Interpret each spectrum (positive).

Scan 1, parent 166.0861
111.045  0.247 C6H7O2+ (C3H5N lost); 120.058  0.110; 120.080  1.000 C8H10N+ phenylalanine immonium; 121.083  0.171; 125.979  0.116; 162.007  0.192; 166.089  0.411
Best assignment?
[M+H]+ of C9H11NO2, probably Phenylalanine, NC(Cc1ccccc1)C(=O)O. Likely class: Carboxylic acids and derivatives. (p = 0.87). Retention time: 0.8 min.
Chance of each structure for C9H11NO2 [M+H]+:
  87% Phenylalanine, NC(Cc1ccccc1)C(=O)O
  13% none of these

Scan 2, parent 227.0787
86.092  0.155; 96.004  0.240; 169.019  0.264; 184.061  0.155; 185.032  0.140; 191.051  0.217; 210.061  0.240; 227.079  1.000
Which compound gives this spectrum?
Ion formula C11H12N2NaO2+; adduct and structure open. Another ion of the same compound would help confirm this. Retention time: 1.3 min.

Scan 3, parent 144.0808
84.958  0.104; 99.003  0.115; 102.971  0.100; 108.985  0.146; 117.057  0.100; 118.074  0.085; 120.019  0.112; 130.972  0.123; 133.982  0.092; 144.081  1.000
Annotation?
Ion formula probably C10H10N+. Another ion of the same compound would help confirm this. Retention time: 1.7 min.

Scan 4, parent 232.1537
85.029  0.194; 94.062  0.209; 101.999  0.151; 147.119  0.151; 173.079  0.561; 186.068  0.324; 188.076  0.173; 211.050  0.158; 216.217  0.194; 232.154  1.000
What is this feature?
Ion formula C11H22NO4+; adduct and structure open. A better scan would help confirm this. Retention time: 1.0 min.

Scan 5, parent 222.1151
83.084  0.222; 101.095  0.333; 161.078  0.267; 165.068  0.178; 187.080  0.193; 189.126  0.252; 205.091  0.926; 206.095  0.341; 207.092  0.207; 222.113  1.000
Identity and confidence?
Formula candidates: C9H20NO3S+, score 0.63. If right, neutral C9H19NO3S, [M+H]+. Under C9H20NO3S+: fragments: 205.091 C9H17O3S+, 187.080 C9H15O2S+, 101.095 C6H13O+, 83.084 C6H11+. Retention time: 1.6 min.

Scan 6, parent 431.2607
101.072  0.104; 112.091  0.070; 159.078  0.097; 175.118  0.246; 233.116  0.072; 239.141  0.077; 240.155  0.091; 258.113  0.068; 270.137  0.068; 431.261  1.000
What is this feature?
By mass alone: 101.072 C4H9N2O+. Formula candidates: C18H35N6O6+, score 0.11. Retention time: 1.9 min.

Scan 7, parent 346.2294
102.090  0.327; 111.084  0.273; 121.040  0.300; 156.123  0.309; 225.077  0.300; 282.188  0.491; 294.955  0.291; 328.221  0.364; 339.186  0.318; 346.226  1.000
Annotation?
Precursor loses H2O to 328.221. Retention time: 1.9 min.

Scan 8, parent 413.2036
156.077  0.574 C6H10N3O2+; 267.108  0.241 C11H15N4O4+; 270.099  0.185 C12H16NO6+; 325.683  0.220; 376.185  0.174; 377.198  0.174; 395.196  0.508 C18H27N4O6+ (H2O lost); 396.189  0.256; 411.404  0.169; 413.200  1.000 C18H29N4O7+ precursor
Best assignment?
Ion formula probably C18H29N4O7+. (p = 0.57). Retention time: 1.8 min.
Chance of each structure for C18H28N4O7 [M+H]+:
  38% Deoxypyridinoline, NC(CCc1c[n+](CCCCC(N)C(=O)O)cc(O)c1CC(N)C(=O)O)C(=O)[O-]
  62% none of these

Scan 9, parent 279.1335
87.082  0.247 C5H11O+; 116.069  0.636 C5H10NO2+; 117.074  0.221; 120.075  0.195; 136.075  1.000 C8H10NO+; 182.933  0.195; 191.021  0.214; 244.058  0.403; 262.077  0.266; 279.136  0.831 C14H19N2O4+ precursor
Best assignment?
[M+H]+ of C14H18N2O4; a weak lead is tyrosyl-proline, NC(Cc1ccc(O)cc1)C(=O)N1CCCC1C(=O)O or something close to it. Likely class: Carboxylic acids and derivatives. (p = 0.62). Retention time: 1.0 min.
Chance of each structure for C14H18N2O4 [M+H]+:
  43% tyrosyl-proline, NC(Cc1ccc(O)cc1)C(=O)N1CCCC1C(=O)O
  57% none of these

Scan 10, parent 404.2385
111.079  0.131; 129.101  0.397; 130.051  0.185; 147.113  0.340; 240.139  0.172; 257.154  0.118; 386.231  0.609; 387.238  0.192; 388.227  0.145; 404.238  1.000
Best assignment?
Precursor loses H2O to 386.231. Retention time: 1.7 min.

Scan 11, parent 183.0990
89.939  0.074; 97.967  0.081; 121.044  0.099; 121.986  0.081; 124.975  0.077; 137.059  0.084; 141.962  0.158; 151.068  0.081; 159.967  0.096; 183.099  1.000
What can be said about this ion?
Ion formula probably C8H16NaO3+. A better scan would help confirm this. Retention time: 1.5 min.

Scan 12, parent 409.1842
143.073  0.110; 175.032  0.110; 188.071  1.000 C11H10NO2+; 189.071  0.110 C15H9+; 189.110  0.110; 205.098  0.792 C11H13N2O2+; 206.100  0.169; 207.099  0.125; 223.023  0.133; 316.155  0.145 C18H22NO4+ (C4H3N3 lost)
Identity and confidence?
Ion formula probably C22H25N4O4+. A better scan would help confirm this. (p = 0.86). Retention time: 1.2 min.

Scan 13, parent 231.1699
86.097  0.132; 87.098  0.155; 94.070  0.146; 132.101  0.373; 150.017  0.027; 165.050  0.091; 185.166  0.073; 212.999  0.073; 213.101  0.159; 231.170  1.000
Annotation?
Ion C11H23N2O3+, likely [M+H]+ of C11H22N2O3; structure open. Retention time: 1.7 min.

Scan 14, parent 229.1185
84.041  0.138; 86.099  0.073; 86.120  0.092; 116.071  0.255 C5H10NO2+; 118.063  0.080; 118.087  0.357 C5H12NO2+; 167.067  0.070; 183.114  0.815 C9H15N2O2+ (CH2O2 lost); 211.110  0.124 C10H15N2O3+ (H2O lost); 229.119  1.000 C10H17N2O4+ precursor
Best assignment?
Ion C10H17N2O4+, likely [M+H]+ of C10H16N2O4; structure open. Likely class: Carboxylic acids and derivatives. (p = 0.89). Retention time: 1.4 min.
Chance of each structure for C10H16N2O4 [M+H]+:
  30% Pyroglutamylvaline, CC(C)C(NC(=O)C1CCC(=O)N1)C(=O)O
  11% 3-(3,6-dioxo-5-propan-2-ylpiperazin-2-yl)propanoic acid, CC(C)C1NC(=O)C(CCC(=O)O)NC1=O
  59% none of these

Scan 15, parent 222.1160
83.086  0.474 C6H11+; 101.098  0.268; 105.002  0.125 C3H5O2S+; 149.046  0.100; 159.084  0.115 C8H15OS+ (CH5NO2 lost); 182.081  0.146; 187.094  0.137; 205.088  1.000 C9H17O3S+ (NH3 lost); 206.091  0.283; 222.118  0.935 C9H20NO3S+ precursor
Annotation?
Ion formula probably C9H20NO3S+. (p = 0.57). Retention time: 1.7 min.

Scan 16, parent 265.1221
116.017  0.254 C4H6NOS+; 144.010  0.124; 145.069  0.080 C7H13OS+; 162.022  0.754 C5H8NO3S+; 163.026  0.107; 164.019  0.037; 230.081  0.039; 248.096  1.000 C10H18NO4S+ (NH3 lost); 249.096  0.106; 265.123  0.566 C10H21N2O4S+ precursor
Identity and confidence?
Ion formula probably C10H21N2O4S+. (p = 0.80). Retention time: 1.0 min.

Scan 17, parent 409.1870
103.060  0.118; 144.082  0.102 C10H10N+; 159.094  0.111; 185.057  0.102 C7H9N2O4+; 188.071  1.000 C11H10NO2+; 189.075  0.138; 205.099  0.495 C11H13N2O2+; 282.928  0.121; 311.213  0.108; 313.832  0.131
What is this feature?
Ion formula probably C22H25N4O4+. (p = 0.57). Retention time: 1.3 min.

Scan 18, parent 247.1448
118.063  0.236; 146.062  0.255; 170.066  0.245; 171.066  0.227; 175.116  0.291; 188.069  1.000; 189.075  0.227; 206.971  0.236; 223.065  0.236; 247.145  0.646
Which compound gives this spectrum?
Ion formula probably C14H19N2O2+. Retention time: 1.9 min.

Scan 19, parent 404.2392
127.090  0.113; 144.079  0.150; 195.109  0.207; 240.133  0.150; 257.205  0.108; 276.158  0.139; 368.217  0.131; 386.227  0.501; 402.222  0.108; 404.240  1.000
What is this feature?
Precursor loses H2O to 386.227, 2 H2O to 368.217. Formula candidates: C21H35NNaO5+, score 0.08. Retention time: 1.7 min.

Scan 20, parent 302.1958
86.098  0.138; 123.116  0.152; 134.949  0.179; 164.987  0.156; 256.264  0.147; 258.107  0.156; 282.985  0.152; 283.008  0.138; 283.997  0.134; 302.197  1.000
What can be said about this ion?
Ion formula C15H28NO5+; adduct and structure open. A better scan would help confirm this. Retention time: 1.3 min.

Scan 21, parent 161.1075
89.944  0.161; 120.981  0.148; 124.846  0.126; 131.975  0.094; 143.998  0.170; 144.082  1.000 C10H10N+ (NH3 lost); 145.084  0.099; 148.973  0.094; 149.046  0.161; 161.106  0.184 C10H13N2+ precursor
Best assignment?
Ion formula probably C10H13N2+. (p = 0.62). Retention time: 1.7 min.
Chance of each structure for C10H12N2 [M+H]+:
  29% Tryptamine, NCCc1c[nH]c2ccccc12
  71% none of these

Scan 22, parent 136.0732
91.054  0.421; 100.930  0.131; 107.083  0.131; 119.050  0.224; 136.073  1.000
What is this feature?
Ion formula probably C6H11NNaO+. A better scan would help confirm this. Retention time: 1.4 min.

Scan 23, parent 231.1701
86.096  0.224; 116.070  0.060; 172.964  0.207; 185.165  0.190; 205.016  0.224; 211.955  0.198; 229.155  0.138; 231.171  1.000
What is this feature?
Ion formula probably C11H23N2O3+. Retention time: 1.2 min.

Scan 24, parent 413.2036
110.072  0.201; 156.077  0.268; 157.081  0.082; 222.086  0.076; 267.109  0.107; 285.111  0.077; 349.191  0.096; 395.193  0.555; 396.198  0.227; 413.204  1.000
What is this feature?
Precursor loses H2O to 395.193, CH2O2 + H2O to 349.191. Formula candidates: C19H33N4O2S2+, score 0.09. Retention time: 1.8 min.

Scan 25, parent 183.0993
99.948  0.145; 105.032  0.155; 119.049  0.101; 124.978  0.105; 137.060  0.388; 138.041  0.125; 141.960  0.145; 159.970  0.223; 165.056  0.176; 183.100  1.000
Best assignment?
Ion formula probably C10H15O3+. A better scan would help confirm this. Retention time: 1.4 min.

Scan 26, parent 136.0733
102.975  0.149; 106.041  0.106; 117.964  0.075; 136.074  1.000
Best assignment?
Ion formula probably C6H11NNaO+. A better scan would help confirm this. Retention time: 1.4 min.

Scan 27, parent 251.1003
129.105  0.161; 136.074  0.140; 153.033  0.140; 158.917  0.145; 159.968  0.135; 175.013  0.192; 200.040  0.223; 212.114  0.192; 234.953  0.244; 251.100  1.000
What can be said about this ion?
Ion formula C10H16N2NaO4+; adduct and structure open. Another ion of the same compound would help confirm this. Retention time: 1.5 min.

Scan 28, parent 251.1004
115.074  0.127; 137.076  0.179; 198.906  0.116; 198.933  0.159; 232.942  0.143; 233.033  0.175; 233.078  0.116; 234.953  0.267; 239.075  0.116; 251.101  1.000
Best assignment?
Ion formula C10H16N2NaO4+; adduct and structure open. Another ion of the same compound would help confirm this. Retention time: 1.4 min.

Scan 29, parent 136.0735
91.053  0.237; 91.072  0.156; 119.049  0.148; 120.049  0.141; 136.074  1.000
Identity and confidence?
Ion formula probably C6H11NNaO+. A better scan would help confirm this. Retention time: 1.4 min.

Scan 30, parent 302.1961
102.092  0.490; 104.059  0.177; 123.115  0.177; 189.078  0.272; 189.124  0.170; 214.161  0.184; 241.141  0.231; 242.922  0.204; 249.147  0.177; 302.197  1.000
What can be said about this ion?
Ion formula C15H28NO5+; adduct and structure open. A better scan would help confirm this. Retention time: 1.2 min.

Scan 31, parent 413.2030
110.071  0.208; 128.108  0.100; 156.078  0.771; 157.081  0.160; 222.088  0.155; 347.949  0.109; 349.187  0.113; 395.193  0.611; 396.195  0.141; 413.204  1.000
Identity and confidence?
Precursor loses H2O to 395.193, CH2O2 + H2O to 349.187. Retention time: 1.7 min.

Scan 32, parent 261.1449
84.043  0.153 C4H6NO+; 86.098  0.233 C5H12N+; 130.050  0.293 C5H8NO3+; 132.102  0.414 C6H14NO2+; 197.093  0.161 C9H13N2O3+ (C2H8O2 lost); 215.131  0.177; 244.118  0.546 C11H18NO5+ (NH3 lost); 245.090  0.157; 246.087  0.141; 261.145  1.000 C11H21N2O5+ precursor
Which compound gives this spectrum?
[M+H]+ of C11H20N2O5; a weak lead is gamma-Glutamylleucine, CC(C)CC(NC(=O)CCC(N)C(=O)O)C(=O)O or something close to it. Likely class: Carboxylic acids and derivatives. (p = 0.57). Retention time: 1.6 min.
Chance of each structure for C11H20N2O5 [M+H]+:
  23% gamma-Glutamylleucine, CC(C)CC(NC(=O)CCC(N)C(=O)O)C(=O)O
  18% gamma-Glu-Ile, CCC(C)C(NC(=O)CCC(N)C(=O)O)C(=O)O
  5% 2-[[(4S)-4-amino-4-carboxybutanoyl]amino]hexanoic acid, CCCCC(NC(=O)CCC(N)C(=O)O)C(=O)O
  54% none of these

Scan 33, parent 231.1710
85.103  0.215 C6H13+; 86.097  1.000 C5H12N+; 94.065  0.215 C6H8N+; 101.068  0.215; 118.100  0.174; 127.079  0.215; 136.083  0.289; 176.801  0.174; 185.162  0.248; 231.173  0.946 C11H23N2O3+ precursor
Which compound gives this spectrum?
Ion formula probably C11H23N2O3+. Likely class: Carboxylic acids and derivatives. (p = 0.68). Retention time: 1.0 min.
Chance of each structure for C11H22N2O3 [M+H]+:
  17% Leucylvaline, CC(C)CC(N)C(=O)NC(C(=O)O)C(C)C
  9% H-Ile-Val-OH, CCC(C)C(N)C(=O)NC(C(=O)O)C(C)C
  74% none of these

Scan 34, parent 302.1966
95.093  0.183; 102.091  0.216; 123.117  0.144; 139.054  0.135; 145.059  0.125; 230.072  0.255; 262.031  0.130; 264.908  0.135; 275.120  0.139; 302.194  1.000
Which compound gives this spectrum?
Ion formula C15H28NO5+; adduct and structure open. A better scan would help confirm this. Retention time: 1.3 min.

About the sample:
Organism or sample type: Homo sapiens
MS platform: maXis
Run details: time: Week 7; method: reverse phase C18, positive ESI, Maxis Impact II; clinical group: healthy; material: skin swab, armpit
Dataset: Lululemon clothes study
Keywords: clothes, beauty
MassIVE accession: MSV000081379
